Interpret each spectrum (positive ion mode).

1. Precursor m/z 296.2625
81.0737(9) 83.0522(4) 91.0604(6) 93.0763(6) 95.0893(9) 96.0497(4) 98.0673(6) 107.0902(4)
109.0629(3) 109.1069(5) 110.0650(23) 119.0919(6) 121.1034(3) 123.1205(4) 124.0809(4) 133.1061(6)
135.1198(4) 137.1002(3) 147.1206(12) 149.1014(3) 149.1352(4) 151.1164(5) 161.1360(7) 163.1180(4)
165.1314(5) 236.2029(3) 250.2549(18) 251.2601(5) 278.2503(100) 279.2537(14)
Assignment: Ion formula probably C18H34NO2+. Confidence 0.78. Observed at 7.1 min.
Assigned peaks: 278.2503 C18H32NO+ (loss of H2O); 250.2549 C17H32N+ (loss of CH2O2); 149.1352 C11H17+

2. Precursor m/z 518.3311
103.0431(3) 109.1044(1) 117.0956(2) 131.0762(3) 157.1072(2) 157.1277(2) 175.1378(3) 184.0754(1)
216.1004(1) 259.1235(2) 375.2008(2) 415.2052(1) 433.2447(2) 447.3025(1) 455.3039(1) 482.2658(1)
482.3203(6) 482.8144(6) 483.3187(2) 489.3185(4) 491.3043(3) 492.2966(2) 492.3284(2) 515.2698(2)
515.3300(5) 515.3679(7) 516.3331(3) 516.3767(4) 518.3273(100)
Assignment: Ion formula probably C26H49NO7P+. A better scan would help confirm this. Observed at 7.1 min.

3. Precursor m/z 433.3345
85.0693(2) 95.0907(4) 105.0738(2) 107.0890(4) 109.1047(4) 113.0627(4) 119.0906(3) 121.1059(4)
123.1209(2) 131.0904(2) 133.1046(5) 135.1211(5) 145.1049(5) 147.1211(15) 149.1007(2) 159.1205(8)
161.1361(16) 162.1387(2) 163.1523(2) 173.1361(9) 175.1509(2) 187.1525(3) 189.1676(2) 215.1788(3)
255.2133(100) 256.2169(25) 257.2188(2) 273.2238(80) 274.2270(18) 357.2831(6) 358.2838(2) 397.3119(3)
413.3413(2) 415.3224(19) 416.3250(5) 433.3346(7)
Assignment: Ion formula probably C27H45O4+. A better scan would help confirm this. Confidence 0.89. Observed at 7.2 min.
Assigned peaks: 433.3346 precursor; 415.3224 C27H43O3+ (loss of H2O); 357.2831 C24H37O2+ (loss of C3H8O2); 273.2238 C19H29O+; 255.2133 C19H27+
Candidates for C27H44O4 [M+H]+, with the chance of each: CC1COC(C2(O)OC3CC4C5CCC6CC(O)CCC6(C)C5CCC4(C)C3C2C)C1 (17%); CC1COC2(OC3CC4C5CCC6CC(O)CCC6(C)C5CCC4(C)C3C2C)C(O)C1 (4%); Barbourgenin, CC1C2C(CC3C4CCC5CC(O)CCC5(C)C4CCC32C)OC12CCC(CO)CO2 (4%); other (75%)

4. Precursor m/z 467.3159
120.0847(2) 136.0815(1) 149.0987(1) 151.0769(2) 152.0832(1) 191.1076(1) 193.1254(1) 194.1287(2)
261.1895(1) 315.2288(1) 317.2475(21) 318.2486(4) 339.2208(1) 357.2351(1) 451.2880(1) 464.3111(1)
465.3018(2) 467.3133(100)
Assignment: Ion formula probably C28H44NaO4+. A better scan would help confirm this. Confidence 0.80. Observed at 7.3 min.
Assigned peaks: 467.3133 precursor; 151.0769 C9H11O2+; 149.0987 C10H13O+

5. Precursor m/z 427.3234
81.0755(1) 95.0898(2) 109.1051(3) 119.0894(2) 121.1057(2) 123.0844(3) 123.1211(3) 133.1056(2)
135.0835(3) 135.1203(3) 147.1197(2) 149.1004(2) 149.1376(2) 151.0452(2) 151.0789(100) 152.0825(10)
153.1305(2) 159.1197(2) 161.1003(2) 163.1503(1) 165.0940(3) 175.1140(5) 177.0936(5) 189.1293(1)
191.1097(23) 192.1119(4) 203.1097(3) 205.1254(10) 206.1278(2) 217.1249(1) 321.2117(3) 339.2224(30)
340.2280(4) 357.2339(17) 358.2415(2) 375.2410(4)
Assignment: Likely formula C28H42O3 ([M+H]+, ion C28H43O3+). Some main peaks are unassigned, so the spectrum may be mixed. Observed at 7.3 min.

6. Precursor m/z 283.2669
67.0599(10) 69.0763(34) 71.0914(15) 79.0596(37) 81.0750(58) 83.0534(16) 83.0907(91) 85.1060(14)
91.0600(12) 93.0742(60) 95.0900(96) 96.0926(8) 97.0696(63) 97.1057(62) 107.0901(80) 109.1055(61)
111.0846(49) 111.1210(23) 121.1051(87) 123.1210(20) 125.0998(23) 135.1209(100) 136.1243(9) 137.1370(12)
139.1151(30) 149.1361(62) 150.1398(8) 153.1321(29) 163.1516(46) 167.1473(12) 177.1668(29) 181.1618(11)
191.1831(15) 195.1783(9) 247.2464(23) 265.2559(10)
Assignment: Neutral losses: H2O to 265.2559, 2 H2O to 247.2464. Observed at 7.3 min.

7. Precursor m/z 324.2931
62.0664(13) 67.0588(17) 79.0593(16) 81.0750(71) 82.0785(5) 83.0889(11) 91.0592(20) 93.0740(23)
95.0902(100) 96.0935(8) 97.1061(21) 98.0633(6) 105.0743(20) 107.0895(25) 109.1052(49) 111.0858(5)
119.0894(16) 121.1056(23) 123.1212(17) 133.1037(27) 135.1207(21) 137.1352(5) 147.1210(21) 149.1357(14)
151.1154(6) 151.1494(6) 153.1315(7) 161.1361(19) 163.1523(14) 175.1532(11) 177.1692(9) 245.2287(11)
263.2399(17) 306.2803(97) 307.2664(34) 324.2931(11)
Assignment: Ion formula probably C20H38NO2+. A better scan would help confirm this. Some main peaks are unassigned, so the spectrum may be mixed. Observed at 7.3 min.

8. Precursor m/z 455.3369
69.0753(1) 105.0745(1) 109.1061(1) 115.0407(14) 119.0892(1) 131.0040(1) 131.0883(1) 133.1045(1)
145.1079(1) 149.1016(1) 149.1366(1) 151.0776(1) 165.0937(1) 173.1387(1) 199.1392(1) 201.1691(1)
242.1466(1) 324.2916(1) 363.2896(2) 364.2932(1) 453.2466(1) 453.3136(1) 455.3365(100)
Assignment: Likely formula C24H48O6 ([M+Na]+, ion C24H48NaO6+). A better scan would help confirm this. Confidence 0.82. Observed at 7.3 min.
Assigned peaks: 455.3365 precursor; 165.0937 C10H13O2+; 151.0776 C9H11O2+; 115.0407 C5H7O3+

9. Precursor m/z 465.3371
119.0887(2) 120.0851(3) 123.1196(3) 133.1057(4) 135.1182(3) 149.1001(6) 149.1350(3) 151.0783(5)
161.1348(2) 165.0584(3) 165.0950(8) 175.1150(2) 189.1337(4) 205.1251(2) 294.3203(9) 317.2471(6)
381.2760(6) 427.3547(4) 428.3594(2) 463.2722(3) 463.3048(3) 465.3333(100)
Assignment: Ion formula probably C29H46NaO3+. Another ion of the same compound would help confirm this. Observed at 7.4 min.

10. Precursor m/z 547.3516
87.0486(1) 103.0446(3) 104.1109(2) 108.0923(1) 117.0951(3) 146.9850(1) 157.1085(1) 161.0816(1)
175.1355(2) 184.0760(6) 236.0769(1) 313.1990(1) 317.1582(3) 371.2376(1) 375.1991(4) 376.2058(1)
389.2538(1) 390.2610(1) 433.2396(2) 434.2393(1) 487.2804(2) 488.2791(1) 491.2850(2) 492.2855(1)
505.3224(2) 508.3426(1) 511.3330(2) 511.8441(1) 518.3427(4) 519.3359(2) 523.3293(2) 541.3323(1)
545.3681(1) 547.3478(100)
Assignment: Neutral losses: 2 H2O to 511.3330, C3H9N to 488.2791. Observed at 7.4 min.

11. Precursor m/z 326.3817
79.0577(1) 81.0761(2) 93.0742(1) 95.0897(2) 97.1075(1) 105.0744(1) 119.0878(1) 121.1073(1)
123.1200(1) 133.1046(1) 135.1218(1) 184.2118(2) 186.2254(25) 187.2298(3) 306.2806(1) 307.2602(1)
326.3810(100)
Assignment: The ion is C22H48N+. A better scan would help confirm this. Observed at 7.5 min.

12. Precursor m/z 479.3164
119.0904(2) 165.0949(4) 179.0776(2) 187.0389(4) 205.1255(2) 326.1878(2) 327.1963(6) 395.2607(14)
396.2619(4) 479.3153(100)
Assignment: Ion formula probably C29H44NaO4+. A better scan would help confirm this. Confidence 0.70. Observed at 7.7 min.
Assigned peaks: 479.3153 precursor; 205.1255 C13H17O2+
Candidates for C29H44O4 [M+Na]+, with the chance of each: Callystatin A, CCC(C=CC1CC=CC(=O)O1)=CC(C)CC=CC(C)=CC(C)C(=O)C(C)C(O)C(C)CC (26%); COc1cc(C)c(OC)c(CC=C(C)CCC=C(C)CCCC(C)C(=O)CC2OC2(C)C)c1 (4%); other (70%)

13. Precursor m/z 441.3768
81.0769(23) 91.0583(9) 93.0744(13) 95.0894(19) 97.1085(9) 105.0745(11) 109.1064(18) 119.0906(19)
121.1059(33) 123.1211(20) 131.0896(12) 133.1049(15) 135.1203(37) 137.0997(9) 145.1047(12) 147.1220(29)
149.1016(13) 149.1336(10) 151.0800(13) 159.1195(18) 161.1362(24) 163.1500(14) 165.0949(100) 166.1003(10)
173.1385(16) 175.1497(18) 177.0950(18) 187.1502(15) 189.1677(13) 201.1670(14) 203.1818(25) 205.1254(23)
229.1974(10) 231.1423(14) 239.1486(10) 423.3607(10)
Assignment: Ion formula probably C30H49O2+. Some main peaks are unassigned, so the spectrum may be mixed. Observed at 7.7 min.

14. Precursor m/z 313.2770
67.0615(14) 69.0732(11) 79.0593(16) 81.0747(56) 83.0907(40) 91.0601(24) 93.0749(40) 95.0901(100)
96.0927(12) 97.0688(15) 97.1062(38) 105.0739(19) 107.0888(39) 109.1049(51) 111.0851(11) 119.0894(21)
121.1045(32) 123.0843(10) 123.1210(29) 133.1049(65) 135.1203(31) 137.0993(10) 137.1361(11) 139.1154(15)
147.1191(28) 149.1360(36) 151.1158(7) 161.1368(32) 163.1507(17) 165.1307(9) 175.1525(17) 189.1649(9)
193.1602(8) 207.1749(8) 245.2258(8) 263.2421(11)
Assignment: Ion formula probably C19H37O3+. A better scan would help confirm this. Some main peaks are unassigned, so the spectrum may be mixed. Observed at 7.7 min.

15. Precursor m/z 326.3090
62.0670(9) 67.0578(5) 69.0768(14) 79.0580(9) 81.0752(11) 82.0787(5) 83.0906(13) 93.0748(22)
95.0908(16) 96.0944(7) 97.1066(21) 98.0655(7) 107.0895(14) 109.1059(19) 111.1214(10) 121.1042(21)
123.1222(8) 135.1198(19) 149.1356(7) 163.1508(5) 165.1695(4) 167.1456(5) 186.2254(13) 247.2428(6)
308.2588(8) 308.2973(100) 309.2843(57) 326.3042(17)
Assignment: Ion formula probably C20H40NO2+. Observed at 7.8 min.

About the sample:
Species: Mus musculus
Instrument: impact
Study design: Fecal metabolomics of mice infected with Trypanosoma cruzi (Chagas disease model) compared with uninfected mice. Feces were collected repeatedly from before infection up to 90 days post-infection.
Method: LC-MS C18 positive ESI, maXis Impact
Latitude and longitude as deposited: 32.84 N, 117.26 W
Extract: 50% methanol
Health: healthy
Treatment: uninfected control
Infection phase: post
Material: feces
Time: day 90 post-infection
Tags: Chagas, fecal, Trypanosoma cruzi
